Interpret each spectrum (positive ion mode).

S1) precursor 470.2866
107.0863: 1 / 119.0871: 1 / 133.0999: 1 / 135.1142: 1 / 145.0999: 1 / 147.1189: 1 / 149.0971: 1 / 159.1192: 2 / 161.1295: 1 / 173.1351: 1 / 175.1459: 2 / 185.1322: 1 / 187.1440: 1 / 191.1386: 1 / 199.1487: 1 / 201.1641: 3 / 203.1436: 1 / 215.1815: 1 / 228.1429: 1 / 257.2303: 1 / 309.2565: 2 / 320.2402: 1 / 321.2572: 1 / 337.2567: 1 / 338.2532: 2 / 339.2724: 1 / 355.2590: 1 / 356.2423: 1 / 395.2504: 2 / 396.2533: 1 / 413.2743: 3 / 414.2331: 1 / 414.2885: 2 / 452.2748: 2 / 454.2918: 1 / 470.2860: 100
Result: Tentative composition C26H41NNaO5+. A better scan would help confirm this. Confidence 0.87. RT = 290 s.
Assigned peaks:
- 470.2860 C26H41NNaO5+ precursor
- 452.2748 C26H39NNaO4+ (H2O lost)
- 355.2590 C22H36NaO2+ (C4H5NO3 lost)
- 320.2402 C16H34NO5+ (C10H7Na lost)
- 203.1436 C14H19O+
- 201.1641 C15H21+
- 199.1487 C15H19+
- 185.1322 C14H17+
- 149.0971 C10H13O+
- 145.0999 C11H13+
- 133.0999 C10H13+
- 107.0863 C8H11+

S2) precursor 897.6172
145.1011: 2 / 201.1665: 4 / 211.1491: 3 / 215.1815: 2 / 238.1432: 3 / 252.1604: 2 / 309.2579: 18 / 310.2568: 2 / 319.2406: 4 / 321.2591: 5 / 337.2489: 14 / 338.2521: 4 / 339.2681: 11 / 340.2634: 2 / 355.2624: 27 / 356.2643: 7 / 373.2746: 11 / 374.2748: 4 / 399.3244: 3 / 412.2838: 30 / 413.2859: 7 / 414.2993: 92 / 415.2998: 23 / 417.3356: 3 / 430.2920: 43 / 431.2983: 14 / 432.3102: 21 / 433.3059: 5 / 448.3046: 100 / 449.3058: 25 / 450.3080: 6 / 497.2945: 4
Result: Tentative composition C52H85N2O10+. Another ion of the same compound would help confirm this. Confidence 0.60. RT = 291 s.
Assigned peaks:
- 448.3046 C26H42NO5+
- 432.3102 C26H42NO4+
- 414.2993 C26H40NO3+
- 412.2838 C26H38NO3+
- 373.2746 C24H37O3+
- 355.2624 C24H35O2+
- 339.2681 C24H35O+
- 337.2489 C19H33N2O3+
- 321.2591 C24H33+
- 319.2406 C24H31+
- 309.2579 C23H33+

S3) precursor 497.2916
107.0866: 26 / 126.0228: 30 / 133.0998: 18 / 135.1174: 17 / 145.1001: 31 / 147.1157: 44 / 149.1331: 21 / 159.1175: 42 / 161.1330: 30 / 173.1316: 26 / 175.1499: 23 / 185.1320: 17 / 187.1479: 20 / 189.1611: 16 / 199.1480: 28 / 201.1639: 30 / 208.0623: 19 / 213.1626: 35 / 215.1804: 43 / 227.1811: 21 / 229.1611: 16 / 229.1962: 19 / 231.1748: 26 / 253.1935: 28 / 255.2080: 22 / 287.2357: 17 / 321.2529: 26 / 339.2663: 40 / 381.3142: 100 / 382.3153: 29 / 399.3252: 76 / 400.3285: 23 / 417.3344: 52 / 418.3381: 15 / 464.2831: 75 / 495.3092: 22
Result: Ion formula C27H45O6S+; adduct and structure open. Class: Steroids and steroid derivatives. Confidence 0.91. RT = 292 s.
Assigned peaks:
- 417.3344 C27H45O3+ (SO3 lost)
- 399.3252 C27H43O2+ (H2O4S lost)
- 339.2663 C24H35O+ (C3H10O5S lost)
- 287.2357 C20H31O+
- 253.1935 C19H25+
- 231.1748 C16H23O+
- 229.1611 C13H25OS+
- 227.1811 C14H27S+
- 215.1804 C16H23+
- 213.1626 C16H21+
- 201.1639 C15H21+
- 199.1480 C15H19+
- 187.1479 C14H19+
- 185.1320 C14H17+
- 175.1499 C10H23S+
- 173.1316 C13H17+
- 161.1330 C12H17+
- 159.1175 C12H15+
- 149.1331 C11H17+
- 147.1157 C11H15+
- 145.1001 C11H13+
- 135.1174 C10H15+
- 133.0998 C10H13+
- 107.0866 C8H11+

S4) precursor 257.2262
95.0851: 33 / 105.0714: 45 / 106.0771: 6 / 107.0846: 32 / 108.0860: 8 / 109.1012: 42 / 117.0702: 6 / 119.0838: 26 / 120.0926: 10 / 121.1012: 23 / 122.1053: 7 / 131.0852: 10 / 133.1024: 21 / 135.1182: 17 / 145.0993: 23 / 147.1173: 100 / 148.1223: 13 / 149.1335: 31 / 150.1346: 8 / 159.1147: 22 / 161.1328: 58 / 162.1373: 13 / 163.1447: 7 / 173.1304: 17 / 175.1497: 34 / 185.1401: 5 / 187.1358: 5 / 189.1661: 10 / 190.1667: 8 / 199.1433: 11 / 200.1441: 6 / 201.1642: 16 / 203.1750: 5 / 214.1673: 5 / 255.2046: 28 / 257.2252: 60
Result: Tentative composition C19H29+. May be an in-source fragment. Confidence 0.77. RT = 293 s.
Assigned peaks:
- 257.2252 C19H29+ precursor
- 201.1642 C15H21+ (C4H8 lost)
- 161.1328 C12H17+ (C7H12 lost)
- 149.1335 C11H17+ (C8H12 lost)
- 147.1173 C11H15+ (C8H14 lost)
- 131.0852 C10H11+ (C9H18 lost)
- 121.1012 C9H13+ (C10H16 lost)
- 117.0702 C9H9+ (C10H20 lost)
- 109.1012 C8H13+ (C11H16 lost)
- 107.0846 C8H11+ (C11H18 lost)
- 95.0851 C7H11+ (C12H18 lost)

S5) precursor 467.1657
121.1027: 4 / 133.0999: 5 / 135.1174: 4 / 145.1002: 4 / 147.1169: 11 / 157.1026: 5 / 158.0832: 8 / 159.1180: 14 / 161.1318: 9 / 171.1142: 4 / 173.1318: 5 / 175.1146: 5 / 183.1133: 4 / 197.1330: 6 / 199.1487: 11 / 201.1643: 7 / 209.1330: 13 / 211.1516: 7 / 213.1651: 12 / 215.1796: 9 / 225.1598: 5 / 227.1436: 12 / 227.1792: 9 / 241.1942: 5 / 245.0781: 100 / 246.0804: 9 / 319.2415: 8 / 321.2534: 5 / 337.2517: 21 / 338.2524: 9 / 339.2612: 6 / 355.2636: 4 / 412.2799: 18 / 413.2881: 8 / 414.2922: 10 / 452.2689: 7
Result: Tentative composition C24H28NaO8+. Confidence 0.84. RT = 295 s.
Assigned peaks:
- 245.0781 C12H14NaO4+
- 227.1792 C17H23+
- 227.1436 C16H19O+
- 215.1796 C16H23+
- 213.1651 C16H21+
- 209.1330 C16H17+
- 201.1643 C15H21+
- 199.1487 C15H19+
- 197.1330 C15H17+
- 173.1318 C13H17+
- 161.1318 C12H17+
- 147.1169 C11H15+
- 145.1002 C11H13+
- 135.1174 C10H15+
- 133.0999 C10H13+

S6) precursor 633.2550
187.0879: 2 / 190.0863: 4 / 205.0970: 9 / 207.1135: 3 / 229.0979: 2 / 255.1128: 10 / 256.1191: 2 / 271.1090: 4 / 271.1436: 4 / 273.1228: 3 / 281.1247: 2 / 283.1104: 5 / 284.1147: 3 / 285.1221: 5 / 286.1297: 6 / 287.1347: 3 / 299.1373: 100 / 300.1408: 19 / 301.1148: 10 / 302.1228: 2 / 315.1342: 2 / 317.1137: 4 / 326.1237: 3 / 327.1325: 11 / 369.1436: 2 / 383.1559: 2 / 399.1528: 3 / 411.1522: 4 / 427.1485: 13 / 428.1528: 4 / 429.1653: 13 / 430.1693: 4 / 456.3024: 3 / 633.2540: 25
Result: Tentative composition C33H37N4O9+. Confidence 0.66. RT = 296 s.
Assigned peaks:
- 633.2540 C33H37N4O9+ precursor
- 429.1653 C22H25N2O7+
- 327.1325 C18H19N2O4+
- 317.1137 C16H17N2O5+
- 301.1148 C11H17N4O6+
- 299.1373 C17H19N2O3+
- 286.1297 C13H20NO6+
- 285.1221 C16H17N2O3+
- 283.1104 C21H15O+
- 271.1090 C15H15N2O3+
- 255.1128 C15H15N2O2+
- 205.0970 C11H13N2O2+
- 190.0863 C11H12NO2+

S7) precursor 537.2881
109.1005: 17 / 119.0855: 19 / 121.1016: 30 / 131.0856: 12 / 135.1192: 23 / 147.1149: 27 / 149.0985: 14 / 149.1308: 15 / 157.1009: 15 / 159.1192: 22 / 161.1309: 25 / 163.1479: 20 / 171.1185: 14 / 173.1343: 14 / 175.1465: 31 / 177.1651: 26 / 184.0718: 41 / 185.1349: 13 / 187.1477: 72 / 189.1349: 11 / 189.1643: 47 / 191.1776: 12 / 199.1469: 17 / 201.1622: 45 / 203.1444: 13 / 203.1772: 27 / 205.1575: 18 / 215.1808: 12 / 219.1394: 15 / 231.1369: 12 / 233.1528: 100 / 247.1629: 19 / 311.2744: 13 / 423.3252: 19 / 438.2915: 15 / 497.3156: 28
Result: By mass alone: 163.1479 C12H19+, 157.1009 C12H13+, 131.0856 C10H11+, 121.1016 C9H13+, 119.0855 C9H11+. RT = 300 s

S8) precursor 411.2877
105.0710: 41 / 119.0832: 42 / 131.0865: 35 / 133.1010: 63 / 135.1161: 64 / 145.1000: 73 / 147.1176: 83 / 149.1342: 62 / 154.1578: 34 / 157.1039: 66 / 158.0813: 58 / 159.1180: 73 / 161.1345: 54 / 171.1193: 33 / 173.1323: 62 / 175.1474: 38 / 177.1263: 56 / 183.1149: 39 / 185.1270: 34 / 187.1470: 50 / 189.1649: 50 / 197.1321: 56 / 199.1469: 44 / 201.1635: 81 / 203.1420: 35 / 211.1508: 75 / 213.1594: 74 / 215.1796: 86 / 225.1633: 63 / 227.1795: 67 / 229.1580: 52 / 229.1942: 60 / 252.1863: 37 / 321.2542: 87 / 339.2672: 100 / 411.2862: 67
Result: By mass alone: 173.1323 C13H17+, 154.1578 C10H20N+, 147.1176 C11H15+, 133.1010 C10H13+, 131.0865 C10H11+, 105.0710 C8H9+. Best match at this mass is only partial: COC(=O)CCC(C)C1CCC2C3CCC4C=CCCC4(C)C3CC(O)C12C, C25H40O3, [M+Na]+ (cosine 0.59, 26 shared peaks). RT = 310 s

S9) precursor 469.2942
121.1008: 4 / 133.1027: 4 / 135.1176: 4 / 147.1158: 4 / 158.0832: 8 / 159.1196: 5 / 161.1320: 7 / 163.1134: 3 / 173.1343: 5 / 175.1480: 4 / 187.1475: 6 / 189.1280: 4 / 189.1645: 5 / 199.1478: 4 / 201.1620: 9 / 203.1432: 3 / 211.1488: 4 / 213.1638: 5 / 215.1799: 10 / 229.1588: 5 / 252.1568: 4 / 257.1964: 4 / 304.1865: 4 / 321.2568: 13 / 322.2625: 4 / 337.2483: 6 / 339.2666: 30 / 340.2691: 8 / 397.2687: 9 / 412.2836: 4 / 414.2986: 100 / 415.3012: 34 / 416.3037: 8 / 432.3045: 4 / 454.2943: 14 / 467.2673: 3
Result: Tentative composition C27H42NaO5+. Another ion of the same compound would help confirm this. Much of the strong signal is not assigned to this ion. RT = 312 s

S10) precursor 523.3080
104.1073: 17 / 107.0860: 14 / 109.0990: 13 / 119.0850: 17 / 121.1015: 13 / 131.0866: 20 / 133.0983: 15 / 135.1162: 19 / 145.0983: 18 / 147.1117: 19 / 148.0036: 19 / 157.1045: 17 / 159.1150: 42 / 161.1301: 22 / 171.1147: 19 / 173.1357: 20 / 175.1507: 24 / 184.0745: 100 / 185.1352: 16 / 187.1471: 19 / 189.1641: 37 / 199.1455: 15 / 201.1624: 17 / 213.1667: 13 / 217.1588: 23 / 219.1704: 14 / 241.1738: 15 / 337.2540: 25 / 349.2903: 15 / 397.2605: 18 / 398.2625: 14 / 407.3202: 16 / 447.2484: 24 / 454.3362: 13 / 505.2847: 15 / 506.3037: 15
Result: By mass alone: 147.1117 C6H15N2O2+, 131.0866 C10H11+, 121.1015 C9H13+, 119.0850 C9H11+, 107.0860 C8H11+, 104.1073 C5H14NO+. Commonly read as 104.1073 (choline), though other structures fit. RT = 312 s

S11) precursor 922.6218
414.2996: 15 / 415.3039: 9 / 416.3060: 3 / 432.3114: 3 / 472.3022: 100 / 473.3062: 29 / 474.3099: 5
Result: Tentative composition C52H86N2NaO10+. What was isolated is the M+1 isotope of that ion. Confidence 0.58. RT = 313 s

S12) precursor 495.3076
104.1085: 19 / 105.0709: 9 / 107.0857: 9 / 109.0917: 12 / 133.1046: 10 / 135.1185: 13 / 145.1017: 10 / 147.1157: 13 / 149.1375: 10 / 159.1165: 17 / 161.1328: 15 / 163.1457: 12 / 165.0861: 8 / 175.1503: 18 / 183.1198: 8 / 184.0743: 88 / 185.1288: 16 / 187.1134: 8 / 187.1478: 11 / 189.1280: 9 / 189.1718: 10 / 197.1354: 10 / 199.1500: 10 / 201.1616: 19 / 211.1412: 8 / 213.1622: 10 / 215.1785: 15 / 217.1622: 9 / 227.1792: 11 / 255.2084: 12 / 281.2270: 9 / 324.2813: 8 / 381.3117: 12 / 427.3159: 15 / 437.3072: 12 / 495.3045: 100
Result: By mass alone: 161.1328 C12H17+, 159.1165 C12H15+, 145.1017 C11H13+, 107.0857 C8H11+, 105.0709 C8H9+. RT = 321 s

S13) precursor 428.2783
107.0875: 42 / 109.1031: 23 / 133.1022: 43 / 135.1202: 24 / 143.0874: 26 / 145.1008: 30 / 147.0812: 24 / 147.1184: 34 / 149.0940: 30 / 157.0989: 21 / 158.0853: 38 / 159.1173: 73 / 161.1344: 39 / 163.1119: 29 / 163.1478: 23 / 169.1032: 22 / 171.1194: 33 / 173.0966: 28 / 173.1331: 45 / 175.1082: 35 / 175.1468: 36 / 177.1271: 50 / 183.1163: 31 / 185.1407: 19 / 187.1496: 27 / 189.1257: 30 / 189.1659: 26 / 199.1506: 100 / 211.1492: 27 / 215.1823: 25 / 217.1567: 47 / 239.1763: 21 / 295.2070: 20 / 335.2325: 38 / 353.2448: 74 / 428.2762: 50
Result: Ion formula C26H38NO4+; adduct and structure open. A better scan would help confirm this. RT = 321 s

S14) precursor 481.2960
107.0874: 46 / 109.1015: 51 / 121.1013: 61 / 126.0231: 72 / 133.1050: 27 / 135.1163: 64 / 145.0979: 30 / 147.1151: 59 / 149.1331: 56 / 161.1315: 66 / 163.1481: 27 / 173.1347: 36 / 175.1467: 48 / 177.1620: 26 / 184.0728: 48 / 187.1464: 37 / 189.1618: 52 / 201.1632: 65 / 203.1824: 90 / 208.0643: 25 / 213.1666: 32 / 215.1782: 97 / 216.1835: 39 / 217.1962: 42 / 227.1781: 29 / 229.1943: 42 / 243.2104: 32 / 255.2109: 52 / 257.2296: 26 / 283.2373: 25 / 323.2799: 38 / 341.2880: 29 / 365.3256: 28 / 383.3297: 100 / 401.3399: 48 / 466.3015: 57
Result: Losses from the precursor: SO3 to 401.3399. By mass alone: 163.1481 C12H19+, 149.1331 C11H17+, 135.1163 C10H15+, 121.1013 C9H13+, 109.1015 C8H13+. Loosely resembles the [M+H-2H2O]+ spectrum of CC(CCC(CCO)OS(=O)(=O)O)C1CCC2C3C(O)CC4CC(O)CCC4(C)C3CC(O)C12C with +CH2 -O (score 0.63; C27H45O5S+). RT = 322 s

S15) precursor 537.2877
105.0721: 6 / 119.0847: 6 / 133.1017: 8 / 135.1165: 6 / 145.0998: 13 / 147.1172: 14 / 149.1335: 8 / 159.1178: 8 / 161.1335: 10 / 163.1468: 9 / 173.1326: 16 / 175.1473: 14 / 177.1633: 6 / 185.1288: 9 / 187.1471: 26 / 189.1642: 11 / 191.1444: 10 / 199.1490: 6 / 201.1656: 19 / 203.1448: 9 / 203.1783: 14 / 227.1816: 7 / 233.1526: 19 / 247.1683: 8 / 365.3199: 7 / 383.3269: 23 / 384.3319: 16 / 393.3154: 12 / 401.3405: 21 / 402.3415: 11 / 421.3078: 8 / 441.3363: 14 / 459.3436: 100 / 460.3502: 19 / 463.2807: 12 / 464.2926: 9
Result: Tentative composition C27H46NaO7S+. A better scan would help confirm this. Confidence 0.67. RT = 327 s.
Assigned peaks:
- 463.2807 C25H44NaO4S+ (C2H2O3 lost)
- 441.3363 C27H46NaO3+ (O4S lost)
- 421.3078 C24H46NaO2S+ (C3O5 lost)
- 401.3405 C25H46NaO2+ (C2O5S lost)
- 383.3269 C25H44NaO+ (C2H2O6S lost)
- 227.1816 C14H27S+
- 203.1448 C11H23OS+
- 201.1656 C12H25S+
- 199.1490 C15H19+
- 189.1642 C14H21+
- 187.1471 C14H19+
- 177.1633 C13H21+
- 175.1473 C13H19+
- 173.1326 C13H17+
- 161.1335 C12H17+
- 159.1178 C12H15+
- 149.1335 C11H17+
- 147.1172 C11H15+
- 135.1165 C10H15+
- 133.1017 C10H13+
- 119.0847 C9H11+
- 105.0721 C5H13S+

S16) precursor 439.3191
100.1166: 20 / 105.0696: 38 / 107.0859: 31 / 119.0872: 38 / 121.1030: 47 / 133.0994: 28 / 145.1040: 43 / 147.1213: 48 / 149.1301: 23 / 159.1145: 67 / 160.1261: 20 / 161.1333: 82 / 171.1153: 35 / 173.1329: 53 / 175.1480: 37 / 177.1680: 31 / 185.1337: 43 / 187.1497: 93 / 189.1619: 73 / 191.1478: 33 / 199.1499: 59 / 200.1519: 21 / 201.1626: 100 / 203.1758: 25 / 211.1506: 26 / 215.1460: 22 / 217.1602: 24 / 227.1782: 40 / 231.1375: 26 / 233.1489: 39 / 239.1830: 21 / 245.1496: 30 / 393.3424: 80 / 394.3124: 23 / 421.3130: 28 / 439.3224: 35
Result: Tentative composition C29H43O3+. A better scan would help confirm this. RT = 328 s

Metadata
Source given for the study: animalia
Instrument: maXis
Preparation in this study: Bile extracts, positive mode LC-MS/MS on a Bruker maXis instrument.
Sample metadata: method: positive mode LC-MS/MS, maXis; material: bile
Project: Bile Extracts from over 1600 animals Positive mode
